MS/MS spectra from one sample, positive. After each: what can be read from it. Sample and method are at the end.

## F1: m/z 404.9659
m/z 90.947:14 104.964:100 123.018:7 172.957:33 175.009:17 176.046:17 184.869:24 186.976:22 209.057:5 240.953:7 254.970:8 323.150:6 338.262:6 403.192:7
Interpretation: Likely inorganic or metal-containing ion. RT = 7.7 min

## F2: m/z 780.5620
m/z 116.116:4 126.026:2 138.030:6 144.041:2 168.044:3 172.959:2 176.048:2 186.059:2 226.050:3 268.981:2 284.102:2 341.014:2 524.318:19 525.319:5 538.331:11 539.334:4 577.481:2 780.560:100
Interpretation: Losses from the precursor: C8H13NO5 to 577.481. Low-mass fragments fit 138.030 C5H4N3O2+. RT = 7.9 min

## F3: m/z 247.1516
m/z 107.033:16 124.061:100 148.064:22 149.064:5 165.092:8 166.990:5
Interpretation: Low-mass fragments fit 107.033 C3H7O4+. RT = 8.6 min

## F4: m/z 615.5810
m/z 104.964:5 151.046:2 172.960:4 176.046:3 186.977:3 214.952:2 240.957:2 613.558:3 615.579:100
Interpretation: Likely inorganic or metal-containing ion. RT = 8.8 min

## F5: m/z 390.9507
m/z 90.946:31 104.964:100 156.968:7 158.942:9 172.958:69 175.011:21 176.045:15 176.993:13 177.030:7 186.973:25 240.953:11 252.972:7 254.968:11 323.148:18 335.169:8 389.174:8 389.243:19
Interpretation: Likely inorganic or metal-containing ion. RT = 9.1 min

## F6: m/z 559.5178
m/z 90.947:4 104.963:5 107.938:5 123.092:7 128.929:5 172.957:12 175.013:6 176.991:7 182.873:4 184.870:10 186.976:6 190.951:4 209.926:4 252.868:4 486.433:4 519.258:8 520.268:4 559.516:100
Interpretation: Likely inorganic or metal-containing ion. RT = 9.2 min

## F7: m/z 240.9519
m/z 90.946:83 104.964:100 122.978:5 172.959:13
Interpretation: Likely inorganic or metal-containing ion. RT = 9.3 min

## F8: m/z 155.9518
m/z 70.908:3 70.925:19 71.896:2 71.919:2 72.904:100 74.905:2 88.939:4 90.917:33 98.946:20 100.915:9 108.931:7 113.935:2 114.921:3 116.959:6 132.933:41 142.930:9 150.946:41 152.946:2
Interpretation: Likely inorganic or metal-containing ion. RT = 9.5 min

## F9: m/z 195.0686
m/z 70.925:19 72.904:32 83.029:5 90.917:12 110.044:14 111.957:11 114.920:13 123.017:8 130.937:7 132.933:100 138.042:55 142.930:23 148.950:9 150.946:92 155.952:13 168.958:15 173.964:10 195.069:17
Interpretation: Likely inorganic or metal-containing ion. RT = 9.6 min

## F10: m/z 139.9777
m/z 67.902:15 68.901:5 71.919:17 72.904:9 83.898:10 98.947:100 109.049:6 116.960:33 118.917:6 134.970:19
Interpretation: Likely inorganic or metal-containing ion. RT = 9.6 min

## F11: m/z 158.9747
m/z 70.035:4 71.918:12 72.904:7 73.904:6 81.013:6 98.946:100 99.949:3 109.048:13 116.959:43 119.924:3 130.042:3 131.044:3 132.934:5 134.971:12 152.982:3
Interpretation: Likely inorganic or metal-containing ion. RT = 9.7 min

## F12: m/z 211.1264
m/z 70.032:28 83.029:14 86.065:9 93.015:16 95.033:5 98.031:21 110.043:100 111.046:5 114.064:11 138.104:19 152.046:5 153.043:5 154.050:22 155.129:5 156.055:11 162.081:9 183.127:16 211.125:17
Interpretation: No confident match or formula. RT = 9.8 min

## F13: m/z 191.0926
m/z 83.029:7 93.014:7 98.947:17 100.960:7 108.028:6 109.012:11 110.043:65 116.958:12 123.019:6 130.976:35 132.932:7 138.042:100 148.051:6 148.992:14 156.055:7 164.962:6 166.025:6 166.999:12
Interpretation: Unknown. RT = 9.9 min

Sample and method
Organism or sample type: Paenibacillus
Mass spectrometer: impact HD
Sample metadata: material: bacterial culture extract; time: 48 h; medium: Nutrient Broth; treatment: no additive
Title: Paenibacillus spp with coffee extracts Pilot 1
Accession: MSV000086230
